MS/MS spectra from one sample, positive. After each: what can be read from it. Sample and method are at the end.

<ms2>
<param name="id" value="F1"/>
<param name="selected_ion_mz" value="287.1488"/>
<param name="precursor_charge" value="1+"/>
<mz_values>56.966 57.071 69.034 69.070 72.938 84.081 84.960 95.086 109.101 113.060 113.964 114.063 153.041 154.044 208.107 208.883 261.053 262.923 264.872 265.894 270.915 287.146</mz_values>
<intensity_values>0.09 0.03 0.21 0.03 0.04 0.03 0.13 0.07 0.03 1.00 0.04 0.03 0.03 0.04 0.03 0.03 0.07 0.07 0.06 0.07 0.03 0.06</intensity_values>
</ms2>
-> Tentatively C=C(C)C(=O)OCCOCCOCCOC(=O)C(=C)C (C14H22O6, [M+H]+). Elutes at 0.8 min.
Fragment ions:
- 69.034: C4H5O+
- 95.086: C7H11+
- 113.060: C6H9O2+
- 287.146: C14H23O6+ precursor
Possible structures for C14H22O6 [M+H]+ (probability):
- C=C(C)C(=O)OCCOCCOCCOC(=O)C(=C)C 0.69
- none of these 0.31

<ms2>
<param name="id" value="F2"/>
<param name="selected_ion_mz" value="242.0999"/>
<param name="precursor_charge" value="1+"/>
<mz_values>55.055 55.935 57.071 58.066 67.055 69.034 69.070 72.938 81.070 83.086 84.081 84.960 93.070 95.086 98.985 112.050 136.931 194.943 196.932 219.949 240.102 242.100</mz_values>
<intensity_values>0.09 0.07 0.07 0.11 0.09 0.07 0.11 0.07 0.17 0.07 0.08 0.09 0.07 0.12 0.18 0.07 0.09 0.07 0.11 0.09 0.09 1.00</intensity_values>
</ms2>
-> Tentatively pantothenic acid, CC(C)(CO)C(O)C(=O)NCCC(=O)O (C9H17NO5, [M+Na]+). This scan alone may not settle the call. Elutes at 0.8 min.
Fragment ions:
- 55.055: C4H7+
- 57.071: C4H9+
- 58.066: C3H8N+
- 67.055: C5H7+
- 69.034: C4H5O+
- 69.070: C5H9+
- 81.070: C6H9+
- 83.086: C6H11+
- 84.081: C5H10N+
- 93.070: C7H9+
- 95.086: C7H11+
- 242.100: C9H17NNaO5+ precursor
Possible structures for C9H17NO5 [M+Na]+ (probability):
- pantothenic acid, CC(C)(CO)C(O)C(=O)NCCC(=O)O 0.57
- none of these 0.43

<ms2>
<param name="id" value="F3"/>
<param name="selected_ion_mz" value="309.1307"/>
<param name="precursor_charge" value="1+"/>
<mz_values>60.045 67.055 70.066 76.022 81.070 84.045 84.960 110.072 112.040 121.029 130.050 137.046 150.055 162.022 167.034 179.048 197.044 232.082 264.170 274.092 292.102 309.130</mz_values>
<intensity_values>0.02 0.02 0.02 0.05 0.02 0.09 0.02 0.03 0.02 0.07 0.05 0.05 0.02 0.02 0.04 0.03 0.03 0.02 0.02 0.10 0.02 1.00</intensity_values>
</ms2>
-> By mass alone: 137.046 C5H5N4O+, 130.050 C5H8NO3+, 112.040 C5H6NO2+, 110.072 C5H8N3+, 84.045 C4H6NO+, 81.070 C6H9+, 70.066 C4H8N+, 67.055 C5H7+, 60.045 C2H6NO+. Commonly read as 110.072 (histidine immonium), 84.045 (glutamate or glutamine fragment), 70.066 (proline immonium), though other structures fit. Elutes at 0.8 min.

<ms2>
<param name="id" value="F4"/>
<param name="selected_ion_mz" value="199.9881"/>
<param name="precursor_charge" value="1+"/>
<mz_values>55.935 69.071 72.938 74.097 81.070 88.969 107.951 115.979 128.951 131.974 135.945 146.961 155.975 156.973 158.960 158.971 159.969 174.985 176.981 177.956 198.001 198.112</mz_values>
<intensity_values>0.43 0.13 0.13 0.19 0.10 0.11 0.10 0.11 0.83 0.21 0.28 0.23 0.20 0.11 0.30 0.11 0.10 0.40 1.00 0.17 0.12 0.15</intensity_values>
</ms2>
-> Likely inorganic or metal-containing ion. Elutes at 0.9 min.

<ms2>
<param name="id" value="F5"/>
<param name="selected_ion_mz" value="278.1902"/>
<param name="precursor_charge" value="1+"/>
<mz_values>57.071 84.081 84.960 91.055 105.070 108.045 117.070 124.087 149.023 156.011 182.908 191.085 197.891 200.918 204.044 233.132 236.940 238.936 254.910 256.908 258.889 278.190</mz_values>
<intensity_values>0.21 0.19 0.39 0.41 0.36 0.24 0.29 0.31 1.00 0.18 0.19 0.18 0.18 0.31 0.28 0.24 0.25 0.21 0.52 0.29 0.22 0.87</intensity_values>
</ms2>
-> The ion is C20H24N+. This scan alone may not settle the call. Much of the strong signal is not assigned to this ion. Elutes at 0.7 min.

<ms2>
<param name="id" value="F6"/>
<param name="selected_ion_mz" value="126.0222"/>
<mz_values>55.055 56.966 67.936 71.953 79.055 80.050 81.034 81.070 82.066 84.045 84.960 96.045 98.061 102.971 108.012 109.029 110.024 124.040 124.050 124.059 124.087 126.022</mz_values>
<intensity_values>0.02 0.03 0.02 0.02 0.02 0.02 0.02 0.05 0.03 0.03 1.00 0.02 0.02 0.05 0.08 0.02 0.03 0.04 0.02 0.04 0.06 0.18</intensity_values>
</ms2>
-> The ion is C2H8NO3S+. Much of the strong signal is not assigned to this ion. Elutes at 0.7 min.

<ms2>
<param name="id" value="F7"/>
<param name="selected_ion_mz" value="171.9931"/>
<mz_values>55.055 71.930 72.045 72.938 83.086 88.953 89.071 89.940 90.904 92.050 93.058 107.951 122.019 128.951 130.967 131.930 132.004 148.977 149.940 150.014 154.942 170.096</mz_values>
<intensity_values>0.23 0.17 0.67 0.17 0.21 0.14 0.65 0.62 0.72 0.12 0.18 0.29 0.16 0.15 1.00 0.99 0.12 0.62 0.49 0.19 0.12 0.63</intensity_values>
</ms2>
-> Likely inorganic or metal-containing ion. Elutes at 0.8 min.

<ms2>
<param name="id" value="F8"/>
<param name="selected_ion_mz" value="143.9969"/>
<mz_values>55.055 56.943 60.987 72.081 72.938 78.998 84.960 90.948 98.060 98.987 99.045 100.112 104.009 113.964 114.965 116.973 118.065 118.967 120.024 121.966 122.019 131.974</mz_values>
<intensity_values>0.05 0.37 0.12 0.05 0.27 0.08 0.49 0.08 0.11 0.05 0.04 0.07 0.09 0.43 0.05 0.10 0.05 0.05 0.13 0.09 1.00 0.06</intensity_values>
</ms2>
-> Likely inorganic or metal-containing ion. This scan alone may not settle the call. Elutes at 0.8 min.

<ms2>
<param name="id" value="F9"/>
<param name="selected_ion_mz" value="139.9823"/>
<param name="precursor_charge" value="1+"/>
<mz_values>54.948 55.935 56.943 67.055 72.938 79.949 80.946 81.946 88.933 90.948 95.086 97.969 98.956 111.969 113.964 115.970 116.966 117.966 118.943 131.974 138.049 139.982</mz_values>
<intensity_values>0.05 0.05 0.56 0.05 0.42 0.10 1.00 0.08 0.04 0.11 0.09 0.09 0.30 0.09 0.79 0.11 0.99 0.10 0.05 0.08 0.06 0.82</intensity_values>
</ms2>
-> Likely inorganic or metal-containing ion. Elutes at 0.8 min.

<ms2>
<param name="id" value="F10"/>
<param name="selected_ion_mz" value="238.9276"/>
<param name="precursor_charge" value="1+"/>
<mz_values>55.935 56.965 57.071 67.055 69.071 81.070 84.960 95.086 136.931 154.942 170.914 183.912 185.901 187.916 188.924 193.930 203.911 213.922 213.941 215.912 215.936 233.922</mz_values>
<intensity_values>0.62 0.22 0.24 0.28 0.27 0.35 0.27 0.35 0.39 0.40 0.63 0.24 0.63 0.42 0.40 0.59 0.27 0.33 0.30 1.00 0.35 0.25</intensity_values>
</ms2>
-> Likely inorganic or metal-containing ion. This scan alone may not settle the call. Elutes at 0.8 min.

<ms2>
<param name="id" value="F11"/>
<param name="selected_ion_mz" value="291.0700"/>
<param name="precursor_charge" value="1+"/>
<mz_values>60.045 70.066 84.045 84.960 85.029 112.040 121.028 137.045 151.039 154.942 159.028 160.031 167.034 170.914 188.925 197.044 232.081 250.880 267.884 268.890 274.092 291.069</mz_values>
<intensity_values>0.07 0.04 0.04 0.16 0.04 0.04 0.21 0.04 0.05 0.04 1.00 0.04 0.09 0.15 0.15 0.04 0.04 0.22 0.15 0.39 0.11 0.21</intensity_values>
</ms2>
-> Tentatively Inosine, O=c1nc[nH]c2c1ncn2C1OC(CO)C(O)C1O (C10H12N4O5, [M+Na]+). Elutes at 0.8 min.

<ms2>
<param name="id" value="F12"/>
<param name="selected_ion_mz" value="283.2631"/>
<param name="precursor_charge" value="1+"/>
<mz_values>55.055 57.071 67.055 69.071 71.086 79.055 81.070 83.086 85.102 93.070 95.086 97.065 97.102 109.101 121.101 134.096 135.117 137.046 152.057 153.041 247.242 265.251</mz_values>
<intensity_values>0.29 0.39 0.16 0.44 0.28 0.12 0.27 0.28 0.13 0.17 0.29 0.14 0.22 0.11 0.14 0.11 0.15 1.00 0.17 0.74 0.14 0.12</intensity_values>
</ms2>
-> The ion is C18H35O2+. Elutes at 0.8 min.
Fragment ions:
- 55.055: C4H7+
- 57.071: C4H9+
- 67.055: C5H7+
- 69.071: C5H9+
- 71.086: C5H11+
- 79.055: C6H7+
- 81.070: C6H9+
- 83.086: C6H11+
- 85.102: C6H13+
- 93.070: C7H9+
- 95.086: C7H11+
- 97.065: C6H9O+
- 97.102: C7H13+
- 109.101: C8H13+
- 121.101: C9H13+
- 135.117: C10H15+
- 247.242: C18H31+

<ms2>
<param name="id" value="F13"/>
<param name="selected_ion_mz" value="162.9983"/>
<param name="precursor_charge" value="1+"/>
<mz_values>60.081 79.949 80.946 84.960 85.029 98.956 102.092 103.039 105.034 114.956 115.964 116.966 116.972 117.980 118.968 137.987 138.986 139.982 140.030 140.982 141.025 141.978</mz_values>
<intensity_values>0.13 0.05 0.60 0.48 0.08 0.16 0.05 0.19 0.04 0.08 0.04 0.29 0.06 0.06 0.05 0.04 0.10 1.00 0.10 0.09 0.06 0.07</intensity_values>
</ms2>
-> Likely inorganic or metal-containing ion. Elutes at 0.8 min.

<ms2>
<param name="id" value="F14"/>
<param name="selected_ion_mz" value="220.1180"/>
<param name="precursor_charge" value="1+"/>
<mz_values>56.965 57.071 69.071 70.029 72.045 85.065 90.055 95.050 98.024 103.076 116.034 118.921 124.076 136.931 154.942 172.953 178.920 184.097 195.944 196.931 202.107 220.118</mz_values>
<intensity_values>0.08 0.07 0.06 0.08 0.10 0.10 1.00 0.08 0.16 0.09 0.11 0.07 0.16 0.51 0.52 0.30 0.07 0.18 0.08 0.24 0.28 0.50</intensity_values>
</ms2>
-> [M+H]+ of C9H17NO5, probably pantothenic acid, CC(C)(CO)C(O)C(=O)NCCC(=O)O. Class: Organooxygen compounds. Elutes at 0.8 min.
Fragment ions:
- 57.071: C4H9+
- 69.071: C5H9+
- 70.029: C3H4NO+
- 72.045: C3H6NO+
- 85.065: C5H9O+
- 90.055: C3H8NO2+
- 95.050: C6H7O+
- 98.024: C4H4NO2+
- 103.076: C5H11O2+ (piece *C(O)C(C)(C)CO)
- 116.034: C4H6NO3+ (piece *C(=O)NCCC(=O)O)
- 124.076: C7H10NO+
- 184.097: C9H14NO3+
- 202.107: C9H16NO4+
- 220.118: C9H18NO5+ precursor
Possible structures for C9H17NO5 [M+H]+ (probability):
- pantothenic acid, CC(C)(CO)C(O)C(=O)NCCC(=O)O 0.86
- none of these 0.14

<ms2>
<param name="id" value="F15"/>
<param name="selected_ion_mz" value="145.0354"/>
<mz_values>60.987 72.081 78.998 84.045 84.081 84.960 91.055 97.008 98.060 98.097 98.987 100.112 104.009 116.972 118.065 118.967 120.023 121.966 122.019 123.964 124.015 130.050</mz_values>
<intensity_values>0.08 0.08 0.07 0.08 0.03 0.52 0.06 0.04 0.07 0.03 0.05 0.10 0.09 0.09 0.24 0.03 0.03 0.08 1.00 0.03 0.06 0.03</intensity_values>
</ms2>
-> By mass alone: 84.045 C4H6NO+. Elutes at 0.9 min.

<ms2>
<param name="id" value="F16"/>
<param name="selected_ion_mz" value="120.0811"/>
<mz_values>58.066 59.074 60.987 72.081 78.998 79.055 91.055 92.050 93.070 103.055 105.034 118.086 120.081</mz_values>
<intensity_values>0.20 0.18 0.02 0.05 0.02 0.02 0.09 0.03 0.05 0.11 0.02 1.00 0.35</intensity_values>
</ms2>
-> The ion is C8H10N+. Elutes at 0.8 min.

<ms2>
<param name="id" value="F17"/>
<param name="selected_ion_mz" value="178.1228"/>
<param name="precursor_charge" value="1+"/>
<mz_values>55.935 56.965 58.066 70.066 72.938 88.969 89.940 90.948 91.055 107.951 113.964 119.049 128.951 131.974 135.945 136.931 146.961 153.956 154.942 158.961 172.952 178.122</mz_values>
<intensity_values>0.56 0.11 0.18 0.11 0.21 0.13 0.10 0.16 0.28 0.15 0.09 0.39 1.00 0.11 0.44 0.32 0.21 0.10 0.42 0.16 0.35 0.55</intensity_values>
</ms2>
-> The ion is C11H16NO+. This scan alone may not settle the call. Much of the strong signal is not assigned to this ion. Elutes at 0.8 min.

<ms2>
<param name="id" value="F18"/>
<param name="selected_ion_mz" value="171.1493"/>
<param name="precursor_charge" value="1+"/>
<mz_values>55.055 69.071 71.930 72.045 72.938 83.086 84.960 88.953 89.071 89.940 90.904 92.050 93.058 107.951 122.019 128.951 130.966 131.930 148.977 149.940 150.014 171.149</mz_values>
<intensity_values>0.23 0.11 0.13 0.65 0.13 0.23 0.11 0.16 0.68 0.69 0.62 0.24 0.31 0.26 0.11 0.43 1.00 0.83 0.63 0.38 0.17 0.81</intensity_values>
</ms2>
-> Tentative composition C9H19N2O+. This scan alone may not settle the call. Much of the strong signal is not assigned to this ion. Elutes at 0.8 min.

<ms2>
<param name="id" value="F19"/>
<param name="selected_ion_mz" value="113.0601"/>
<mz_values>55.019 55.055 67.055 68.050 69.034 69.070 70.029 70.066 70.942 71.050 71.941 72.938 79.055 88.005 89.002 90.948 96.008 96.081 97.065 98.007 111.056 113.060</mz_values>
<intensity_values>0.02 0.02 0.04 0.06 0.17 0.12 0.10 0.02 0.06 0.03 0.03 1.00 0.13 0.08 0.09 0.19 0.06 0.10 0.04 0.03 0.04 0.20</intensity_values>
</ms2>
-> The ion is C6H9O2+. May be an in-source fragment. Elutes at 0.7 min.

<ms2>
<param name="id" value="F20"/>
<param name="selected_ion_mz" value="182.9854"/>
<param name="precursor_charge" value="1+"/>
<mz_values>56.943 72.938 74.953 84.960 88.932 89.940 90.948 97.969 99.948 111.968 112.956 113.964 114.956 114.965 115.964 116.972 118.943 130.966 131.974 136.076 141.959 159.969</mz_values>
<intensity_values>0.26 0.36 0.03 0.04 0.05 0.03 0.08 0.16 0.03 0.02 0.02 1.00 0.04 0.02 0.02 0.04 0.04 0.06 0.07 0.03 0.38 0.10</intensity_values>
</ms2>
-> Likely inorganic or metal-containing ion. Elutes at 0.9 min.

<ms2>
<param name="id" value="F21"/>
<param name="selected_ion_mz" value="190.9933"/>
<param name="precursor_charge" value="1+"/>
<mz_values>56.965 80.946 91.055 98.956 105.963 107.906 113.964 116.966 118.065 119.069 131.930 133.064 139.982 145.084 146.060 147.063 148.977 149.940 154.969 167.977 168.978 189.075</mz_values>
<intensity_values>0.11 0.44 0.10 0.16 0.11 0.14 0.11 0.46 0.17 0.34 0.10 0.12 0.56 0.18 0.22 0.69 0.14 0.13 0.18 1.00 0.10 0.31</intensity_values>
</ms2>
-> Likely inorganic or metal-containing ion. Elutes at 0.8 min.

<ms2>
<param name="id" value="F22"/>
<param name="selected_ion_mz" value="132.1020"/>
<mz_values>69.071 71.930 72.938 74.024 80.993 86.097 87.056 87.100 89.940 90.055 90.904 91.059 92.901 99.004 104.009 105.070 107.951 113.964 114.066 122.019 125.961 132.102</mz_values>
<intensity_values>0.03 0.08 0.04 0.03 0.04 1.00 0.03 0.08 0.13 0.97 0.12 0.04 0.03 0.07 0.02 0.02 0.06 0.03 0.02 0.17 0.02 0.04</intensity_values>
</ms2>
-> Ion C6H14NO2+, likely [M+H]+ of C6H13NO2; structure open. This scan alone may not settle the call. Elutes at 0.8 min.
Fragment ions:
- 86.097: C5H12N+
- 90.055: C3H8NO2+
- 132.102: C6H14NO2+ precursor
Possible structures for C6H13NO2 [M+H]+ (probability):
- Leucine, CC(C)CC(N)C(=O)O 0.10
- 2-(propan-2-ylamino)propanoic acid, CC(C)NC(C)C(=O)O 0.03
- none of these 0.87

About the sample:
Mass spectrometer: Q Exactive
Study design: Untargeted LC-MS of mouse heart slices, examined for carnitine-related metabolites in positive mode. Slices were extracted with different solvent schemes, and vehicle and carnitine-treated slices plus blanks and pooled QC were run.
Method: C8 column, positive mode, Q Exactive
Run type: pooled QC
Title: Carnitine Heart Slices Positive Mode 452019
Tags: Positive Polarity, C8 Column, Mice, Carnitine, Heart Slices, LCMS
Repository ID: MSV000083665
